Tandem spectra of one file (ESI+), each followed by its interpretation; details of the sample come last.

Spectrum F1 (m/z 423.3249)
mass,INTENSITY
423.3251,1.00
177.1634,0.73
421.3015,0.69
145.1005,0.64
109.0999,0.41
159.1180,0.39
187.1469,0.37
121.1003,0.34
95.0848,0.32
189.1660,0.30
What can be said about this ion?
Ion formula probably C29H43O2+. Retention 405 s.

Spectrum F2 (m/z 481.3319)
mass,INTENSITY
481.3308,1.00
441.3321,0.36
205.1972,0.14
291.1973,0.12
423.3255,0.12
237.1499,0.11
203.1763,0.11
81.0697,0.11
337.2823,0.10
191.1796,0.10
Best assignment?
Ion formula probably C29H46NaO4+. Another ion of the same compound would help confirm this. Retention 405 s.
Peak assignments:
- 81.0697 C6H9+
- 191.1796 C14H23+
- 237.1499 C14H21O3+
- 291.1973 C18H27O3+
- 481.3308 precursor

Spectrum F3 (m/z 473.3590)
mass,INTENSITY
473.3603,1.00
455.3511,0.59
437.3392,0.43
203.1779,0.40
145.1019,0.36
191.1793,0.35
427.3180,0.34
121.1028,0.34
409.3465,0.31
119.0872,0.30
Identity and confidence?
Ion formula probably C30H49O4+. A better scan would help confirm this. Retention 404 s.
Ranked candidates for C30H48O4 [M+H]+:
- Echinocystic acid, CC1(C)CCC2(C(=O)O)C(O)CC3(C)C(=CCC4C5(C)CCC(O)C(C)(C)C5CCC43C)C2C1, p=0.16
- Triptotriterpenic acid A, CC1(C(=O)O)CC(O)C2(C)CCC3(C)C(=CCC4C5(C)CCC(O)C(C)(C)C5CCC43C)C2C1, p=0.07
- Pomolic acid, CC1CCC2(C(=O)O)CCC3(C)C(=CCC4C5(C)CCC(O)C(C)(C)C5CCC43C)C2C1(C)O, p=0.05
- something else, p=0.72
Peak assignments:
- 145.1019 C11H13+
- 191.1793 C14H23+
- 203.1779 C15H23+
- 409.3465 C29H45O+ (CH2O2 + H2O lost)
- 427.3180 C28H43O3+ (C2H6O lost)
- 437.3392 C30H45O2+ (2 H2O lost)
- 455.3511 C30H47O3+ (H2O lost)
- 473.3603 precursor

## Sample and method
Organism: Mus musculus
MS platform: maXis
Preparation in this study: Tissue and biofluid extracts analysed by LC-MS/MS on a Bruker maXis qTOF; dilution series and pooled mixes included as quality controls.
This injection: material: cecum
Data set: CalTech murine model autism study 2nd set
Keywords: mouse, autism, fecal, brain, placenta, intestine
